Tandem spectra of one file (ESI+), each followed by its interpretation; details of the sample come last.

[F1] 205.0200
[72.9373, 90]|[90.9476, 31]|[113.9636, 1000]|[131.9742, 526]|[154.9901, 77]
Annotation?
Likely inorganic or metal-containing ion. Confidence 0.80. Elutes at 515 s.

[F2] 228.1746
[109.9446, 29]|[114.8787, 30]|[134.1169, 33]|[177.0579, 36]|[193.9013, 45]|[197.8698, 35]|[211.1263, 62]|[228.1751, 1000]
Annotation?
Best ion formula, uncertain: C16H22N+. A better scan would help confirm this. Elutes at 517 s.

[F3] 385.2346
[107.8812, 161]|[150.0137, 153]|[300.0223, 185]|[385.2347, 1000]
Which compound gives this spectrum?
Best ion formula, uncertain: C22H34NaO4+. Elutes at 518 s.

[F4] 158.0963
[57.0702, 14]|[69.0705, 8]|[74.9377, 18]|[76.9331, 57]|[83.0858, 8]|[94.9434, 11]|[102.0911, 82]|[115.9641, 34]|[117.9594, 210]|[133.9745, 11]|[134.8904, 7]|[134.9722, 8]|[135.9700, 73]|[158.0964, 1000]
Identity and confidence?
Likely inorganic or metal-containing ion. Confidence 0.80. Elutes at 512 s.

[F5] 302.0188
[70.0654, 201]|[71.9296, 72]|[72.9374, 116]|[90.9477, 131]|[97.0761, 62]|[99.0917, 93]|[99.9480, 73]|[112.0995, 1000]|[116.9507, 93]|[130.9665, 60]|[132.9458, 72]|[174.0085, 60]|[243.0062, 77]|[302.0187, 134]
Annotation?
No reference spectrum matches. No confident formula. By mass alone: 99.0917 C5H11N2+, 97.0761 C5H9N2+, 70.0654 C4H8N+. Elutes at 521 s.

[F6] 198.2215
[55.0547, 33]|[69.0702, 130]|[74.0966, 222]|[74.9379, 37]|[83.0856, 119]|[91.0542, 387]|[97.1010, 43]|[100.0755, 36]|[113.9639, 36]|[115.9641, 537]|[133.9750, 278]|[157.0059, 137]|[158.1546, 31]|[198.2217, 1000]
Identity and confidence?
Best ion formula, uncertain: C13H28N+. Elutes at 514 s.

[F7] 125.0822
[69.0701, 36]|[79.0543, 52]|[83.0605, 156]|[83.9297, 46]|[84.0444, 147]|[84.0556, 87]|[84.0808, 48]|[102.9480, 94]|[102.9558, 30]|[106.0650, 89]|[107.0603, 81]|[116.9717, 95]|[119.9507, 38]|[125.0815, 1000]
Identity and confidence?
Best ion formula, uncertain: C5H9N4+. A better scan would help confirm this. Elutes at 527 s.

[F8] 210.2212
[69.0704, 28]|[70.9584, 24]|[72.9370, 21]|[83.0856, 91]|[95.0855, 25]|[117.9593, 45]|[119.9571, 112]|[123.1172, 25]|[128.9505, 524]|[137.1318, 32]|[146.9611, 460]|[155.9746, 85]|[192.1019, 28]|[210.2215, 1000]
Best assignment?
Best ion formula, uncertain: C14H28N+. The call may need more than this one scan. Elutes at 515 s.

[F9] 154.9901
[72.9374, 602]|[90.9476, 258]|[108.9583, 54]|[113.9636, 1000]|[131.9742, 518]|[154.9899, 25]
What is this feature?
Likely inorganic or metal-containing ion. Confidence 0.80. Elutes at 530 s.

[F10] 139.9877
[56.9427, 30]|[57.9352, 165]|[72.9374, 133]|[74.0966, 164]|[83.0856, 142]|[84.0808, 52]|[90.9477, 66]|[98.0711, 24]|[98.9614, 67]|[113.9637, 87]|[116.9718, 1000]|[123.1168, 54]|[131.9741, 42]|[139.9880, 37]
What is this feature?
Likely inorganic or metal-containing ion. Confidence 0.80. Elutes at 531 s.

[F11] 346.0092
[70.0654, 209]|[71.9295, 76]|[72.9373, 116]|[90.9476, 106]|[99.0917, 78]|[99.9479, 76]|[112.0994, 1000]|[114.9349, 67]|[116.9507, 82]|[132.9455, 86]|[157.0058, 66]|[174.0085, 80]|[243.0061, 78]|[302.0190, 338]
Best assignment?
Probably not a sample metabolite as such: iron adduct ion, FeC10H14N2O8+. Confidence 0.67. Elutes at 520 s.

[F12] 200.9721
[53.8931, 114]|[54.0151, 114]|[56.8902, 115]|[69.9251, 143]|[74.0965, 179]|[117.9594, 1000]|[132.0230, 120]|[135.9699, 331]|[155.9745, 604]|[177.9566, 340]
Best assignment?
Likely inorganic or metal-containing ion. Confidence 0.80. Elutes at 533 s.

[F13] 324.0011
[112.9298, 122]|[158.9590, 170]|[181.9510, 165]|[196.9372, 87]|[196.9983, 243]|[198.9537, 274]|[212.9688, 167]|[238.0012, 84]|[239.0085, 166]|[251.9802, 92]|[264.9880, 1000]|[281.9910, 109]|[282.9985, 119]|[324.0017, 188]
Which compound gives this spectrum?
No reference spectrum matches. Formula candidates: C10H11ClF3KNO3+, score 0.11. Losses from the precursor: C2H2O to 281.9910. Elutes at 532 s.

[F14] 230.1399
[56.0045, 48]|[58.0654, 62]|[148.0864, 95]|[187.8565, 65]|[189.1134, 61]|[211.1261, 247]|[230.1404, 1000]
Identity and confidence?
Best ion formula, uncertain: C12H16N5+. The call may need more than this one scan. Elutes at 528 s.

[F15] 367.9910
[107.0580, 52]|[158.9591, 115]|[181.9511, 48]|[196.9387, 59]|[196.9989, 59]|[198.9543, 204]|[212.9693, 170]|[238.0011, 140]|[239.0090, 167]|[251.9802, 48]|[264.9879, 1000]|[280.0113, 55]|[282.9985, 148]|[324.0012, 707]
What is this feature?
Probably not a sample metabolite as such: iron adduct ion, FeC9H14NO11+. Confidence 0.80. Elutes at 526 s.

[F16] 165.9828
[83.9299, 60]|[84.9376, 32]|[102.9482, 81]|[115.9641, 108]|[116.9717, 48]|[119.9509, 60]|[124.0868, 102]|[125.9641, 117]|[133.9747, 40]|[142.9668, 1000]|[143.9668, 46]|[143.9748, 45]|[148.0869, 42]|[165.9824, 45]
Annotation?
Likely inorganic or metal-containing ion. A better scan would help confirm this. Confidence 0.78. Elutes at 522 s.

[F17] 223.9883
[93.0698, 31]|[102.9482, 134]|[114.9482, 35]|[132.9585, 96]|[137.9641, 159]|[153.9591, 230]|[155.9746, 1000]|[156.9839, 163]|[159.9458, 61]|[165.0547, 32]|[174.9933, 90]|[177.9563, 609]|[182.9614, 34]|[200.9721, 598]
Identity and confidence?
Likely inorganic or metal-containing ion. Confidence 0.80. Elutes at 529 s.

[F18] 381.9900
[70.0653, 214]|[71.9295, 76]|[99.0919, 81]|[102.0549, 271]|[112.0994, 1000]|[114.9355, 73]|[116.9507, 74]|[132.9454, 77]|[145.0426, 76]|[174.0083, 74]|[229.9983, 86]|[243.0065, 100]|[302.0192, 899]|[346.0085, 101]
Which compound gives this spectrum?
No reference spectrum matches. No confident formula. By mass alone: 102.0549 C4H8NO2+, 99.0919 C5H11N2+, 70.0653 C4H8N+. Elutes at 527 s.

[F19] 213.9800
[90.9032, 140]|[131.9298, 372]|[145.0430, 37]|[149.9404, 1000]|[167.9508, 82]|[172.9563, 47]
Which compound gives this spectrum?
Likely inorganic or metal-containing ion. Confidence 0.80. Elutes at 515 s.

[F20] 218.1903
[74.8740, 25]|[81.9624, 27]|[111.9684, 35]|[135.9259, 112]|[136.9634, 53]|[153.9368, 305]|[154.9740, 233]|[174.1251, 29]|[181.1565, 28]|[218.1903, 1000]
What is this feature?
Likely inorganic or metal-containing ion. Confidence 0.80. Elutes at 513 s.

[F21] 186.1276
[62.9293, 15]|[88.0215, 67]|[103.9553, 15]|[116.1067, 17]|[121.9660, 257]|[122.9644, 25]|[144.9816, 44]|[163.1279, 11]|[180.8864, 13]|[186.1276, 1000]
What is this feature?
Likely inorganic or metal-containing ion. Confidence 0.80. Elutes at 511 s.

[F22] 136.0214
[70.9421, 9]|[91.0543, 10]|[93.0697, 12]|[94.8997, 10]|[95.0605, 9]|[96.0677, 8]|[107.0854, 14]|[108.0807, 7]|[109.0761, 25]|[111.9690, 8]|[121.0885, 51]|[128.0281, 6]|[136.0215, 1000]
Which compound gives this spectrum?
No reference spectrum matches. No confident formula. Elutes at 530 s.

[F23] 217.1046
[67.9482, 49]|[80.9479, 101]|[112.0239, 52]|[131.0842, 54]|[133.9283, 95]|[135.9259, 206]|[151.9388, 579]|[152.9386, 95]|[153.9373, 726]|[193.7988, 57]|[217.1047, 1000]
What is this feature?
Likely inorganic or metal-containing ion. Confidence 0.80. Elutes at 529 s.

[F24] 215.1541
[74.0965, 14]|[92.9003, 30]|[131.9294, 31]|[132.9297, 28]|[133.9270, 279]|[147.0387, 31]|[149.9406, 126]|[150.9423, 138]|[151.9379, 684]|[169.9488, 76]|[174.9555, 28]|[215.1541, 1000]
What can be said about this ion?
Likely inorganic or metal-containing ion. Confidence 0.80. Elutes at 519 s.

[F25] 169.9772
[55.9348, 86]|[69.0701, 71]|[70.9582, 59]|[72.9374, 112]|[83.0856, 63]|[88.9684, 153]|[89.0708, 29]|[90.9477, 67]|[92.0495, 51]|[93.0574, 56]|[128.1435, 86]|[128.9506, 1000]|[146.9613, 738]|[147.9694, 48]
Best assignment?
Likely inorganic or metal-containing ion. Confidence 0.80. Elutes at 533 s.

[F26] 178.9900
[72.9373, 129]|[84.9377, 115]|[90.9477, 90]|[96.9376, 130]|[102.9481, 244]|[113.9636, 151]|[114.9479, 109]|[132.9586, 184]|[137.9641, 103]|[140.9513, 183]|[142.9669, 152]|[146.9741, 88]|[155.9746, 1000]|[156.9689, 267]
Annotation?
Likely inorganic or metal-containing ion. Confidence 0.80. Elutes at 511 s.

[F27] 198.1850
[55.0548, 97] <C4H7+>|[69.0702, 513] <C5H9+>|[74.0966, 563] <C4H12N+>|[74.9377, 84]|[83.0856, 247] <C6H11+>|[91.0542, 714] <C7H7+>|[97.1014, 76] <C7H13+>|[100.0758, 242] <C5H10NO+>|[111.1167, 167] <C8H15+>|[115.9639, 1000]|[133.9752, 431]|[157.0060, 219]|[180.1743, 157] <C12H22N+>|[198.1855, 469] <precursor>
Identity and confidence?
C12H24NO+; most likely C12H23NO as [M+H]+. No structure assigned. Confidence 0.85. Elutes at 516 s.
Ranked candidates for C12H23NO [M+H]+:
27% Azacyclotridecan-2-one, O=C1CCCCCCCCCCCN1
5% 2-cyclohexyl-N,N-diethylacetamide, CCN(CC)C(=O)CC1CCCCC1
68% not listed

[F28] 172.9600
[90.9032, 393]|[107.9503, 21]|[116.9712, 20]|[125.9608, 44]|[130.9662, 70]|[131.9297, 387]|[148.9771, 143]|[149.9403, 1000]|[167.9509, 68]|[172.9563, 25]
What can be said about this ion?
Likely inorganic or metal-containing ion. Confidence 0.80. Elutes at 526 s.

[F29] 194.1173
[58.0656, 179] <C3H8N+>|[68.9430, 35]|[70.9419, 19]|[107.0491, 32] <C7H7O+>|[111.9683, 84]|[111.9842, 20]|[112.9666, 40]|[129.9792, 50]|[130.9663, 96]|[130.9773, 23]|[135.0439, 636] <C8H7O2+>|[136.0470, 23]|[148.9770, 170]|[194.1174, 1000] <precursor>
What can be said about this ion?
Tentatively (4-carboxyphenyl)methyl-trimethylazanium, C[N+](C)(C)Cc1ccc(C(=O)O)cc1 (C11H16NO2, [M]+). Confidence 0.52. Elutes at 527 s.
Ranked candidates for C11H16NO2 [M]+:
52% (4-carboxyphenyl)methyl-trimethylazanium, C[N+](C)(C)Cc1ccc(C(=O)O)cc1
48% not listed

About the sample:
Source: Rattus norvegicus
Mass spectrometer: Q Exactive
Preparation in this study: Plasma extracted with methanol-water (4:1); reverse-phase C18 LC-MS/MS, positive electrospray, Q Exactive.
This injection: extract: methanol-water (4:1); material: blood plasma; light cycle: normal light-dark; latitude and longitude as deposited: 40.10 N, 102.50 W; time: day 60; treatment: prebiotic diet; method: C18 reverse phase, positive mode, Q Exactive; strain: Sprague-Dawley
Data set: ONR Primary - Rat - plasma
Tags: GNPS, ONR, sleep, metabolomics
MassIVE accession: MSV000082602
